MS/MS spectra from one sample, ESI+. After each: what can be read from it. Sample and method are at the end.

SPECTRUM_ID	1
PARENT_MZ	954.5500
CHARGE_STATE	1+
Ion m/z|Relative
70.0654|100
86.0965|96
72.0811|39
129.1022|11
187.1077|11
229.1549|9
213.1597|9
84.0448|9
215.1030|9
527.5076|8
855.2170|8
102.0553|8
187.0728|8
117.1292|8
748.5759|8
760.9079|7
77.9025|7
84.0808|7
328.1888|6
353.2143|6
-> Ion C44H76N9O14+, likely [M+H]+ of C44H75N9O14; structure open. (p = 0.71). Retention time: 3.8 min.
Assigned peaks: 70.0654 C4H8N+; 72.0811 C4H10N+; 84.0448 C4H6NO+; 84.0808 C5H10N+; 86.0965 C5H12N+; 102.0553 C4H8NO2+; 187.0728 C8H7N6+; 187.1077 C8H15N2O3+; 213.1597 C11H21N2O2+; 215.1030 C9H15N2O4+; 229.1549 C11H21N2O3+; 328.1888 C16H22N7O+; 353.2143 C12H29N6O6+

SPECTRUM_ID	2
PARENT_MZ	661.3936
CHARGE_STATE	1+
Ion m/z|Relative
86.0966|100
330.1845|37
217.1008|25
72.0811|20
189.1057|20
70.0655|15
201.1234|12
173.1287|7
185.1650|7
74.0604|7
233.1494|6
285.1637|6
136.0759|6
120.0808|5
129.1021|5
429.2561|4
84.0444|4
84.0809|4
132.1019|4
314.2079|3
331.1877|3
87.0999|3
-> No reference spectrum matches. No formula scored well. By mass alone: 173.1287 C8H17N2O2+, 136.0759 C8H10NO+, 120.0808 C8H10N+, 86.0966 C5H12N+, 74.0604 C3H8NO+, 72.0811 C4H10N+, 70.0655 C4H8N+. Often a marker: 86.0966 (leucine or isoleucine immonium), 70.0655 (proline immonium); isomers are possible. Retention time: 3.8 min.

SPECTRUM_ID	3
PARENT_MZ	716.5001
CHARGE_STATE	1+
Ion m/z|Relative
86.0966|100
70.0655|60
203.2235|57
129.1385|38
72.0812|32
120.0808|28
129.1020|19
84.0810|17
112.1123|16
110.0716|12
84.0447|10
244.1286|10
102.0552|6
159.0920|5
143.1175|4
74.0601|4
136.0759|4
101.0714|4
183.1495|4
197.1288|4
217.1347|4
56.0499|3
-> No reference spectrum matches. No formula scored well. By mass alone: 159.0920 C10H11N2+, 129.1385 C7H17N2+, 120.0808 C8H10N+, 112.1123 C7H14N+, 110.0716 C5H8N3+, 102.0552 C4H8NO2+, 86.0966 C5H12N+, 84.0810 C5H10N+, 84.0447 C4H6NO+, 72.0812 C4H10N+, 70.0655 C4H8N+. Often a marker: 120.0808 (phenylalanine immonium), 86.0966 (leucine or isoleucine immonium), 84.0810 (lysine or pipecolate immonium); isomers are possible. Retention time: 3.9 min.

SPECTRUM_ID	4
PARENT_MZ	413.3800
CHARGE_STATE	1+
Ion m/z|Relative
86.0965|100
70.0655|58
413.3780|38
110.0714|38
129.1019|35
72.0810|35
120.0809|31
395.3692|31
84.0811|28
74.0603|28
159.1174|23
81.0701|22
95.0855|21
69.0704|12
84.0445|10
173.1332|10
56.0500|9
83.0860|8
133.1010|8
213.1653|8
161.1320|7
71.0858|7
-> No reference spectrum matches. No formula scored well. Precursor loses H2O to 395.3692. By mass alone: 173.1332 C13H17+, 161.1320 C12H17+, 159.1174 C12H15+, 133.1010 C10H13+, 120.0809 C8H10N+, 110.0714 C5H8N3+, 95.0855 C7H11+, 86.0965 C5H12N+, 84.0811 C5H10N+, 84.0445 C4H6NO+, 83.0860 C6H11+, 81.0701 C6H9+, 74.0603 C3H8NO+, 72.0810 C4H10N+, 71.0858 C5H11+, 70.0655 C4H8N+, 69.0704 C5H9+, 56.0500 C3H6N+. Often a marker: 120.0809 (phenylalanine immonium), 110.0714 (histidine immonium), 86.0965 (leucine or isoleucine immonium); isomers are possible. Retention time: 4.1 min.

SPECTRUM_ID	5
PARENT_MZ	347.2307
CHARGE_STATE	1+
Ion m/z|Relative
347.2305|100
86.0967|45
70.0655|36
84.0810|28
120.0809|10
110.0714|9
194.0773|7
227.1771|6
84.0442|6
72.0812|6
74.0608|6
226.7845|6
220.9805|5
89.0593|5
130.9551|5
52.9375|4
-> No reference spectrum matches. No formula scored well. By mass alone: 120.0809 C8H10N+, 110.0714 C5H8N3+, 89.0593 C4H9O2+, 86.0967 C5H12N+, 84.0810 C5H10N+, 84.0442 C4H6NO+, 72.0812 C4H10N+, 70.0655 C4H8N+. Often a marker: 120.0809 (phenylalanine immonium), 110.0714 (histidine immonium), 86.0967 (leucine or isoleucine immonium); isomers are possible. Retention time: 4.1 min.

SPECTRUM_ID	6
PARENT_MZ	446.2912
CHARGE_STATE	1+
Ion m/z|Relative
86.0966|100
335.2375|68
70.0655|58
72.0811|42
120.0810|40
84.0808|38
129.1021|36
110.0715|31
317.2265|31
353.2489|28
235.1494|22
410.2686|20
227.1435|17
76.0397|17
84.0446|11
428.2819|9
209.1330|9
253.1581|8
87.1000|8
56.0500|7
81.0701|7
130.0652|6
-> Ion formula probably C26H40NO5+. This ion alone may not settle the call. (p = 0.50). Retention time: 4.2 min.
Assigned peaks: 56.0500 C3H6N+; 70.0655 C4H8N+; 72.0811 C4H10N+; 76.0397 C2H6NO2+; 81.0701 C6H9+; 84.0446 C4H6NO+; 84.0808 C5H10N+; 86.0966 C5H12N+; 120.0810 C8H10N+; 130.0652 C9H8N+; 209.1330 C16H17+; 227.1435 C16H19O+; 253.1581 C18H21O+ loss of C8H19NO4; 317.2265 C24H29+ loss of C2H11NO5; 335.2375 C24H31O+ loss of C2H9NO4; 353.2489 C24H33O2+ loss of C2H7NO3; 410.2686 C26H36NO3+ loss of 2 H2O

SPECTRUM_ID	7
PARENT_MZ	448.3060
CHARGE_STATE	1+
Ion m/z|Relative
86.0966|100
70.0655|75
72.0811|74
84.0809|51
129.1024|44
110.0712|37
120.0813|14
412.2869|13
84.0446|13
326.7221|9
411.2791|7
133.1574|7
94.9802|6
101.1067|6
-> [M+H-H2O]+ of C26H43NO6; a weak lead is glycocholic acid, CC(CCC(=O)NCC(=O)O)C1CCC2C3C(O)CC4CC(O)CCC4(C)C3CC(O)C12C or something close to it. This ion alone may not settle the call. (p = 0.53). Retention time: 4.5 min.
Assigned peaks: 70.0655 C4H8N+; 72.0811 C4H10N+; 84.0446 C4H6NO+; 84.0809 C5H10N+; 86.0966 C5H12N+; 120.0813 C8H10N+

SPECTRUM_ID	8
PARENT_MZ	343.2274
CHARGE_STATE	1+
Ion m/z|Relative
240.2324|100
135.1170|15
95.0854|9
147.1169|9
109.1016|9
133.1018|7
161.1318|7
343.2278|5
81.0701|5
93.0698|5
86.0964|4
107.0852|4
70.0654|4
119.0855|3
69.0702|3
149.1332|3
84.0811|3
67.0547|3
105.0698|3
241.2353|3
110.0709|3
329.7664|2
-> Ion formula probably C22H31O3+. Much of the strong signal is not assigned to this ion. Retention time: 4.9 min.

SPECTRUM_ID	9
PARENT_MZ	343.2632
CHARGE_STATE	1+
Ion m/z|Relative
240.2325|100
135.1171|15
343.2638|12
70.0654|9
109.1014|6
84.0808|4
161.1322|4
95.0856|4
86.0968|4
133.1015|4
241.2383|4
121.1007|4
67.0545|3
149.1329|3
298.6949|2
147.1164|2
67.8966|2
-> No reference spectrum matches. No formula scored well. By mass alone: 135.1171 C10H15+, 109.1014 C8H13+, 70.0654 C4H8N+. Retention time: 4.9 min.

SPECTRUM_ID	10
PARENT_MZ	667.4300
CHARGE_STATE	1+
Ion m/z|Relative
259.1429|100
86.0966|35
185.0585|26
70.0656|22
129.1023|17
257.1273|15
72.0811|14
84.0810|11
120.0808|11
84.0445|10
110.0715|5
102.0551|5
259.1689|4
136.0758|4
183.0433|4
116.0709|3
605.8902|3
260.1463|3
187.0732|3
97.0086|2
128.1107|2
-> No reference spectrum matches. No formula scored well. By mass alone: 120.0808 C8H10N+, 110.0715 C5H8N3+, 86.0966 C5H12N+, 84.0810 C5H10N+, 84.0445 C4H6NO+, 72.0811 C4H10N+, 70.0656 C4H8N+. Often a marker: 86.0966 (leucine or isoleucine immonium), 70.0656 (proline immonium); isomers are possible. Retention time: 5.0 min.

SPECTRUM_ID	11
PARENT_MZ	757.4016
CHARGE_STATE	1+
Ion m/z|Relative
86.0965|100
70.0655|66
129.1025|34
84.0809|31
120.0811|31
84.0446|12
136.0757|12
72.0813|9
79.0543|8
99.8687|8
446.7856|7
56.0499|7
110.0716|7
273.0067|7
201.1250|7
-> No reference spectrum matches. Tentative formulas, best first: C39H57N4O11+, score 0.08. By mass alone: 136.0757 C8H10NO+, 120.0811 C8H10N+, 110.0716 C5H8N3+, 86.0965 C5H12N+, 84.0809 C5H10N+, 84.0446 C4H6NO+, 79.0543 C6H7+, 72.0813 C4H10N+, 70.0655 C4H8N+, 56.0499 C3H6N+. Often a marker: 120.0811 (phenylalanine immonium), 86.0965 (leucine or isoleucine immonium), 84.0809 (lysine or pipecolate immonium); isomers are possible. Retention time: 5.3 min.

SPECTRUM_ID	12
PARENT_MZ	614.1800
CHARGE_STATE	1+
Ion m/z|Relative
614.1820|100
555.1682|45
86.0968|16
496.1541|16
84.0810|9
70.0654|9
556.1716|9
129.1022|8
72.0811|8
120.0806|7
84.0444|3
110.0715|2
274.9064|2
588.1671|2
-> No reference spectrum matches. No formula scored well. By mass alone: 120.0806 C8H10N+, 110.0715 C5H8N3+, 86.0968 C5H12N+, 84.0810 C5H10N+, 84.0444 C4H6NO+, 72.0811 C4H10N+, 70.0654 C4H8N+. Often a marker: 120.0806 (phenylalanine immonium), 86.0968 (leucine or isoleucine immonium), 84.0810 (lysine or pipecolate immonium); isomers are possible. Retention time: 5.4 min.

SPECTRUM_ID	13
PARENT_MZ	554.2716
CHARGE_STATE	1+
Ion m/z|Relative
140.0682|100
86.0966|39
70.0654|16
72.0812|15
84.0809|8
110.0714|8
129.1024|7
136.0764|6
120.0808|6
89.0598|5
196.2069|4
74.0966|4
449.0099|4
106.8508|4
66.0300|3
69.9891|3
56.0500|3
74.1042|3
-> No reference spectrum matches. No formula scored well. By mass alone: 136.0764 C8H10NO+, 120.0808 C8H10N+, 110.0714 C5H8N3+, 89.0598 C4H9O2+, 86.0966 C5H12N+, 84.0809 C5H10N+, 72.0812 C4H10N+, 70.0654 C4H8N+. Often a marker: 86.0966 (leucine or isoleucine immonium), 70.0654 (proline immonium); isomers are possible. Retention time: 5.6 min.

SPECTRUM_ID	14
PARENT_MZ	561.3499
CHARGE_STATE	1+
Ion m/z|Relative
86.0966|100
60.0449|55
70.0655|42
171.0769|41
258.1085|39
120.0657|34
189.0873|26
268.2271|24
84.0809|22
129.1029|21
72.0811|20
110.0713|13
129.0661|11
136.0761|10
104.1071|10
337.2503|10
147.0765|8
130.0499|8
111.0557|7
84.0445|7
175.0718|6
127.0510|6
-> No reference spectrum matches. Tentative formulas, best first: C26H49N4O9+, score 0.24. By mass alone: 171.0769 C7H11N2O3+, 147.0765 C5H11N2O3+, 136.0761 C8H10NO+, 130.0499 C5H8NO3+, 129.0661 C5H9N2O2+, 120.0657 C4H10NO3+, 111.0557 C5H7N2O+, 110.0713 C5H8N3+, 104.1071 C5H14NO+, 86.0966 C5H12N+, 84.0809 C5H10N+, 84.0445 C4H6NO+, 72.0811 C4H10N+, 70.0655 C4H8N+, 60.0449 C2H6NO+. Often a marker: 86.0966 (leucine or isoleucine immonium), 84.0809 (lysine or pipecolate immonium), 70.0655 (proline immonium); isomers are possible. Retention time: 5.7 min.

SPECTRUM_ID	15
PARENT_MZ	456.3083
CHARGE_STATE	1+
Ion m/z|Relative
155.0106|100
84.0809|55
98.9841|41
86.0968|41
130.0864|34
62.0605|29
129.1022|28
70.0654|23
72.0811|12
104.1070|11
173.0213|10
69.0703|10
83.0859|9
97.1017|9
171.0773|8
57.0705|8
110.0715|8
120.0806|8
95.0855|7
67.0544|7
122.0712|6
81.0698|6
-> Ion formula probably C26H43NNaO4+. This ion alone may not settle the call. (p = 0.69). Retention time: 5.8 min.
Assigned peaks: 57.0705 C4H9+; 62.0605 C2H8NO+; 67.0544 C5H7+; 69.0703 C5H9+; 70.0654 C4H8N+; 72.0811 C4H10N+; 81.0698 C6H9+; 83.0859 C6H11+; 84.0809 C5H10N+; 86.0968 C5H12N+; 95.0855 C7H11+; 97.1017 C7H13+; 104.1070 C5H14NO+; 120.0806 C8H10N+; 130.0864 C6H12NO2+; 171.0773 C10H12NaO+; 173.0213 C8H6NaO3+

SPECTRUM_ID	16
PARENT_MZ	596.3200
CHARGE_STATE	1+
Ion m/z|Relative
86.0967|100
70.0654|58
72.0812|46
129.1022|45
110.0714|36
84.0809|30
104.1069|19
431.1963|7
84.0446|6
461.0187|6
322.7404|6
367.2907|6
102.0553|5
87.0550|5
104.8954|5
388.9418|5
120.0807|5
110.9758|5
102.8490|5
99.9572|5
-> Ion formula probably C27H51NO11P+. This ion alone may not settle the call. (p = 0.50). Retention time: 5.9 min.

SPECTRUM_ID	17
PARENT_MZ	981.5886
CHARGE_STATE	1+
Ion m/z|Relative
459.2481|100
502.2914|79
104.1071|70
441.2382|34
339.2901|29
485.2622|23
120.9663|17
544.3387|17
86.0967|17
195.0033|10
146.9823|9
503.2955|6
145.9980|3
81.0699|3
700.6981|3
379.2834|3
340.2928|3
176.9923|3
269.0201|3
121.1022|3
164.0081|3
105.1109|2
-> Ion formula probably C46H92N2NaO14P2+. This ion alone may not settle the call. (p = 0.77). Retention time: 6.4 min.
Assigned peaks: 86.0967 C5H12N+; 104.1071 C5H14NO+; 146.9823 C2H5NaO4P+

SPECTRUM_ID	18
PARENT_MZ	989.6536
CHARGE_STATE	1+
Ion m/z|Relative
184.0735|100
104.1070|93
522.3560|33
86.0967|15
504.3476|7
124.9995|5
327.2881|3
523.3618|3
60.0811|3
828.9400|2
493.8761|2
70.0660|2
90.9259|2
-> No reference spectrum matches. No formula scored well. By mass alone: 104.1070 C5H14NO+, 86.0967 C5H12N+. Often a marker: 104.1070 (choline); isomers are possible. Retention time: 6.5 min.

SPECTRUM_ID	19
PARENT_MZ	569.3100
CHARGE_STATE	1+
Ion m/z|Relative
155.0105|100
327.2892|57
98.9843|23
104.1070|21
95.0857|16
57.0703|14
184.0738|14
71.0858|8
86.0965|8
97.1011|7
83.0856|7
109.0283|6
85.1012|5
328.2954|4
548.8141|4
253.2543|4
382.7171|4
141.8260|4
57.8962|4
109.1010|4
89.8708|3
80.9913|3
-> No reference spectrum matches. No formula scored well. By mass alone: 109.0283 C6H5O2+, 104.1070 C5H14NO+, 97.1011 C7H13+, 95.0857 C7H11+, 86.0965 C5H12N+, 85.1012 C6H13+, 83.0856 C6H11+, 71.0858 C5H11+, 57.0703 C4H9+. Often a marker: 104.1070 (choline); isomers are possible. Retention time: 6.5 min.

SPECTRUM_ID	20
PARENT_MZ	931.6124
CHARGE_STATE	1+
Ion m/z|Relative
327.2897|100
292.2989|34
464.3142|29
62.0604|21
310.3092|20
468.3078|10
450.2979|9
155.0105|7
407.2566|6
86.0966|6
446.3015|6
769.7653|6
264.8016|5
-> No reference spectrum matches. No formula scored well. By mass alone: 86.0966 C5H12N+, 62.0604 C2H8NO+. Retention time: 6.5 min.

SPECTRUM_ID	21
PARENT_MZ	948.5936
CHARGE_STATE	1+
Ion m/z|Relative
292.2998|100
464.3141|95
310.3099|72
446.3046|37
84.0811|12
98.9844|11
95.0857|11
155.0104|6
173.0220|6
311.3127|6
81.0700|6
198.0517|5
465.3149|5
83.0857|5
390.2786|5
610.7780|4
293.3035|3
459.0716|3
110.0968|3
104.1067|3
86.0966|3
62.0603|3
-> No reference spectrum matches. No formula scored well. By mass alone: 95.0857 C7H11+, 84.0811 C5H10N+, 81.0700 C6H9+. Retention time: 6.6 min.

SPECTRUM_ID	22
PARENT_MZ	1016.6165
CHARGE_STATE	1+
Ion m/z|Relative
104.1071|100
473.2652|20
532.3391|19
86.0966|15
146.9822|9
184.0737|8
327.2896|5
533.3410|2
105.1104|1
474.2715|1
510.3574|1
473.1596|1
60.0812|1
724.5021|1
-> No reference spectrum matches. No formula scored well. By mass alone: 104.1071 C5H14NO+, 86.0966 C5H12N+. Often a marker: 104.1071 (choline); isomers are possible. Retention time: 6.6 min.

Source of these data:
Organism: Mus musculus
Mass spectrometer: Q Exactive
This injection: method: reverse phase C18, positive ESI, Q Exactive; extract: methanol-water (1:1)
Project: ABX 3D Mouse Plates 1-16
